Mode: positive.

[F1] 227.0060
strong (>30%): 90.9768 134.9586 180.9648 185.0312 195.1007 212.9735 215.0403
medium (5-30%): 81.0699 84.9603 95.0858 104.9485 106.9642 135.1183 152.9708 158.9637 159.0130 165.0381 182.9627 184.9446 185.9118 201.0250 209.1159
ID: Probably not a sample metabolite as such: nickel adduct ion, NiC6H12NO3Na+. The spectrum may be mixed. Elutes at 16.4 min. CE 32.

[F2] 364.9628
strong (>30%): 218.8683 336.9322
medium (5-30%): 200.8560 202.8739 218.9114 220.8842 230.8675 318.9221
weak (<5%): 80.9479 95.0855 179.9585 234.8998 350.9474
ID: Reads as inorganic or metal-containing ion. The spectrum may be mixed. Elutes at 16.4 min. CE 32.

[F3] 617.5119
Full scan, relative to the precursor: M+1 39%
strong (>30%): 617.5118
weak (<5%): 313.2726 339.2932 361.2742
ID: The ion is C37H70NaO5+. This scan alone may not settle the call. Elutes at 16.4 min. CE 32.

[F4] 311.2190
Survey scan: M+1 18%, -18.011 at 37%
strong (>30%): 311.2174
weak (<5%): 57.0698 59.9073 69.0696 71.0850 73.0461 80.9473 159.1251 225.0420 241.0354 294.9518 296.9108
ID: Reads as siloxane background ion. Elutes at 16.5 min. CE 32.

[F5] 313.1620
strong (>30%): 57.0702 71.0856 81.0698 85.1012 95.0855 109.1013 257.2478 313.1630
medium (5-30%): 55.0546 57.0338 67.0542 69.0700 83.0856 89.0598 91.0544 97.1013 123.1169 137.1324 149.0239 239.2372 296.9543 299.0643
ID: By mass alone: 137.1324 C10H17+, 123.1169 C9H15+, 109.1013 C8H13+, 97.1013 C7H13+, 95.0855 C7H11+, 91.0544 C7H7+, 89.0598 C4H9O2+, 85.1012 C6H13+, 83.0856 C6H11+, 81.0698 C6H9+, 71.0856 C5H11+, 69.0700 C5H9+, 67.0542 C5H7+, 57.0702 C4H9+, 57.0338 C3H5O+, 55.0546 C4H7+. Often a marker: 91.0544 (benzyl or tropylium); isomers are possible. Candidate ion formulas, none certain: C14H26NaO6+ 0.14. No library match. The spectrum may be mixed. Elutes at 16.5 min. CE 32.

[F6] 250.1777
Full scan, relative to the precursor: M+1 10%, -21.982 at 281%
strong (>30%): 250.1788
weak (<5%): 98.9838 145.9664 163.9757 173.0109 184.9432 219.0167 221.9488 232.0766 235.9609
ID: The ion is C13H25NNaO2+. Another ion of the same compound would help confirm this. Elutes at 16.5 min. CE 32.

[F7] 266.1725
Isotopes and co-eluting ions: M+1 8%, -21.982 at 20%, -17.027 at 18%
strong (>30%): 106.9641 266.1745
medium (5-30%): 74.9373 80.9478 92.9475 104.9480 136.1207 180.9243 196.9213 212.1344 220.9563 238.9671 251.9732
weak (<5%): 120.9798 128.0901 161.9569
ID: Best ion formula, uncertain: C13H25NNaO3+. Another ion of the same compound would help confirm this. Elutes at 16.5 min. CE 32.

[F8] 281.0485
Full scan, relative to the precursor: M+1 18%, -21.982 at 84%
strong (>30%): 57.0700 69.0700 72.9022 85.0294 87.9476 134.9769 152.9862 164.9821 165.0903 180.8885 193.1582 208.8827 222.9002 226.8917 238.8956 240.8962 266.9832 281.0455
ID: Reads as inorganic or metal-containing ion. Elutes at 16.5 min. CE 32.

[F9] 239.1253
strong (>30%): 57.0701 [C4H9+] 71.0856 [C5H11+] 81.0700 [C6H9+] 89.0595 [C4H9O2+] 95.0855 [C7H11+] 109.1015 [C8H13+] 224.9527 225.0512
medium (5-30%): 67.0543 [C5H7+] 73.0651 [C4H9O+] 83.0854 [C6H11+] 85.1011 [C6H13+] 90.9773 99.0806 [C6H11O+] 131.1178 180.9630 209.0663 227.0234
ID: Best ion formula, uncertain: C11H20NaO4+. The spectrum may be mixed. Elutes at 16.5 min. CE 32.

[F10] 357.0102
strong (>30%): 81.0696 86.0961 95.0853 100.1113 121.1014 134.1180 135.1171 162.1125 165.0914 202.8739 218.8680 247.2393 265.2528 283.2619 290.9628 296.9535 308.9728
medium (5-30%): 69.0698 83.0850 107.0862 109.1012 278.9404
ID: Reads as inorganic or metal-containing ion. This scan alone may not settle the call. The spectrum may be mixed. Elutes at 16.5 min. CE 32.

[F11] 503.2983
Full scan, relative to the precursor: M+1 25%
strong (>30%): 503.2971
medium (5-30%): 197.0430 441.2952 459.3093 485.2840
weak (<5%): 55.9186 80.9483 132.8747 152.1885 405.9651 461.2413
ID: Precursor loses CO2 to 459.3093. Candidate ion formulas, none certain: C23H44N4O6P+ 0.38. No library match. Elutes at 16.5 min. CE 32.

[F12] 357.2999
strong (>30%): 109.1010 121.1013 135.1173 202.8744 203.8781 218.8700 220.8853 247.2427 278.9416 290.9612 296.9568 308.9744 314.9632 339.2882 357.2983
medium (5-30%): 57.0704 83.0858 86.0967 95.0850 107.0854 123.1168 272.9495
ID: By mass alone: 135.1173 C10H15+, 123.1168 C9H15+, 121.1013 C9H13+, 109.1010 C8H13+, 107.0854 C8H11+, 95.0850 C7H11+, 86.0967 C5H12N+, 83.0858 C6H11+, 57.0704 C4H9+. Often a marker: 86.0967 (leucine or isoleucine immonium); isomers are possible. No formula scored well. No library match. The spectrum may be mixed. Elutes at 16.5 min. CE 32.

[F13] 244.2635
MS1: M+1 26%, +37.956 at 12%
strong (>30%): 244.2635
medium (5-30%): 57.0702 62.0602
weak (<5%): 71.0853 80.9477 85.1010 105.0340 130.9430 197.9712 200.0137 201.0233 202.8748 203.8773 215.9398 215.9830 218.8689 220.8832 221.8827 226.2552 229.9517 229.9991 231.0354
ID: Ion C15H34NO+, likely [M+H]+ of C15H33NO; structure open. Elutes at 16.5 min. CE 32.

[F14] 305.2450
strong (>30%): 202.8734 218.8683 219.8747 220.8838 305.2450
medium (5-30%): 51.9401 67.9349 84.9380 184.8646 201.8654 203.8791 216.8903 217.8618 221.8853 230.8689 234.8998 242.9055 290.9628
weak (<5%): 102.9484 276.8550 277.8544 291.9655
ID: The ion is C18H34NaO2+. Another ion of the same compound would help confirm this. Much of the strong signal is not assigned to this ion. The spectrum may be mixed. Elutes at 16.5 min. CE 32.

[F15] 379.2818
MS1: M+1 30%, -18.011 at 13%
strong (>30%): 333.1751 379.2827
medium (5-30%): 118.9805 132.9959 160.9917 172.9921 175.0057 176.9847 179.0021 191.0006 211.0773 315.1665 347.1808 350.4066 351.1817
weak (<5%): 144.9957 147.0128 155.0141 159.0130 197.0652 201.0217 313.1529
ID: The ion is C21H40NaO4+. Another ion of the same compound would help confirm this. Much of the strong signal is not assigned to this ion. Elutes at 16.5 min. CE 32.

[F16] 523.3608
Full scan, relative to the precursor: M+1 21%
strong (>30%): 523.3616 [C28H52NaO7+ (precursor)]
medium (5-30%): 211.0941 [C9H16NaO4+] 313.2747 [C19H37O3+]
weak (<5%): 57.0701 [C4H9+] 71.0855 [C5H11+] 81.0700 83.0852 85.1013 95.0856 97.1002 104.1077 130.8293 184.0742 257.2468 267.1197 [C12H20NaO5+] 335.2561
ID: Best ion formula, uncertain: C28H52NaO7+. Elutes at 16.5 min. CE 32.

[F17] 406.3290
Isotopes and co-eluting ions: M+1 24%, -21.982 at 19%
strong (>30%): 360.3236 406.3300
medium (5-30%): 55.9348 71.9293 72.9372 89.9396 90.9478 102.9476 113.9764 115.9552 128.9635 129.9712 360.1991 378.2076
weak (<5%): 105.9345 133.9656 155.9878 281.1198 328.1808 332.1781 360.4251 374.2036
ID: Best ion formula, uncertain: C23H45NNaO3+. This scan alone may not settle the call. Elutes at 16.5 min. CE 32.

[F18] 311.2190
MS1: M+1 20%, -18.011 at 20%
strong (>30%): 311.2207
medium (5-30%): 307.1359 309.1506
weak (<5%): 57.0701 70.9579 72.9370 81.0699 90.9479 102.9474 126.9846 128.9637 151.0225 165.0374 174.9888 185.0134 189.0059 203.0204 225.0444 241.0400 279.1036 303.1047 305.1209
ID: Best ion formula, uncertain: C16H32NaO4+. This scan alone may not settle the call. Elutes at 16.5 min. CE 32.

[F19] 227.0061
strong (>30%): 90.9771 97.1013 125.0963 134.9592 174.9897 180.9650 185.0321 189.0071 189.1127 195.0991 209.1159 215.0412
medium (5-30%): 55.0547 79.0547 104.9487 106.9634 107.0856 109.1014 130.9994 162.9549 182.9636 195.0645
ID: Probably not a sample metabolite as such: nickel adduct ion, NiC6H12NO3Na+. The spectrum may be mixed. Elutes at 16.5 min. CE 32.

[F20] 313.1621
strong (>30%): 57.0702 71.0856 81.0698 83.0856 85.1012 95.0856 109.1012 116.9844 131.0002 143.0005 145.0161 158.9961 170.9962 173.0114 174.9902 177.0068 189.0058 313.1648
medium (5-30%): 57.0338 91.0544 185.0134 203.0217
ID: By mass alone: 109.1012 C8H13+, 95.0856 C7H11+, 91.0544 C7H7+, 85.1012 C6H13+, 83.0856 C6H11+, 81.0698 C6H9+, 71.0856 C5H11+, 57.0702 C4H9+, 57.0338 C3H5O+. Often a marker: 91.0544 (benzyl or tropylium); isomers are possible. No formula scored well. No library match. The spectrum may be mixed. Elutes at 16.5 min. CE 32.

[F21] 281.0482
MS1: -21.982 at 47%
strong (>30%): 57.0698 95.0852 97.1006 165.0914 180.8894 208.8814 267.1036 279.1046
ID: Reads as inorganic or metal-containing ion. This scan alone may not settle the call. Elutes at 16.5 min. CE 32.

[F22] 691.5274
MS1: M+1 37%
strong (>30%): 691.5278 [C43H72NaO5+ (precursor)]
medium (5-30%): 341.3041 [C21H41O3+] 351.2313 [C24H31O2+]
weak (<5%): 57.0702 [C4H9+] 71.0855 [C5H11+] 81.0701 [C6H9+] 85.1012 [C6H13+] 111.1156 172.8680 172.8964 184.0729 [C9H12O4+•] 363.2844 407.2570 [C25H36NaO3+]
ID: Best ion formula, uncertain: C43H72NaO5+. Elutes at 16.6 min. CE 32.

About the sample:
Instrument: Thermo Q Exactive HF-X Orbitrap
Run type: pooled QC
Sample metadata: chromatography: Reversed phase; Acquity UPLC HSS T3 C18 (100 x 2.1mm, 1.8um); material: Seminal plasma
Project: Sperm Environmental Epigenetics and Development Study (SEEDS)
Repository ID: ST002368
